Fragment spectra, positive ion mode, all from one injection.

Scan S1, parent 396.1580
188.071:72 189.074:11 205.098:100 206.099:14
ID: Formula candidates: C18H26N3O5S+ 0.18. tR 1.2 min.

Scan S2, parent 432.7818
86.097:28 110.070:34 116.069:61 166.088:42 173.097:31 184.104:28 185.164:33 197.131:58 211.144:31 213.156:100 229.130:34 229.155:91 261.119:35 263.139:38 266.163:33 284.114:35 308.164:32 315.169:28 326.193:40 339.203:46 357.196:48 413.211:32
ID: Small ions: 116.069 C5H10NO2+, 86.097 C5H12N+. Possible markers: 86.097 (leucine or isoleucine immonium). tR 3.4 min.

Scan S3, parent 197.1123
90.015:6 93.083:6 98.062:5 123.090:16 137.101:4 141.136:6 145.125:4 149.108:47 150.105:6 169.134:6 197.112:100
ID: Neutral losses: CH4S to 149.108. tR 3.8 min.

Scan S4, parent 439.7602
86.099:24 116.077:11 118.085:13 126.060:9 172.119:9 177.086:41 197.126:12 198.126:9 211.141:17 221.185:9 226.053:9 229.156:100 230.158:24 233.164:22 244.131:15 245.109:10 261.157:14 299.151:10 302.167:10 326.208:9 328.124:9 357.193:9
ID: Small ions: 118.085 C5H12NO2+. tR 3.8 min.

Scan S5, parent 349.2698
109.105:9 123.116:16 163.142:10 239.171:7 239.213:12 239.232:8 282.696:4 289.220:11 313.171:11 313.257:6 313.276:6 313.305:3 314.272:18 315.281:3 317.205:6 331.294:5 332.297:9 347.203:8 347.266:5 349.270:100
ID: Neutral losses: H2S to 315.281. Small ions: 163.142 C7H19N2O2+. tR 7.1 min.

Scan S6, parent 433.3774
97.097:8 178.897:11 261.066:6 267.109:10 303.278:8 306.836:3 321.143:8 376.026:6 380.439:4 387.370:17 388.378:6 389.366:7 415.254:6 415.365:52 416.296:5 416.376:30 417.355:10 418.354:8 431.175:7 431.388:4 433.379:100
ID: Neutral losses: H2O to 415.365, CH2O2 to 387.370. Formula candidates: C27H49N2O2+ 0.84; C25H54O3P+ 0.09. The first would be C27H48N2O2 as [M+H]+. Assuming C27H49N2O2+: peaks explained: 415.365 C27H47N2O+, 387.370 C26H47N2+, 303.278 C20H35N2+. tR 8.6 min.

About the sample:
Source: Staphylococcus haemolyticus
Mass spectrometer: maXis
Sample: material: bacterial culture supernatant extract; setting: healthy human skin isolate; extract: methanol; medium: Tryptic Soy Broth
Dataset: Staphylococcus healthy skin isolates
Accession: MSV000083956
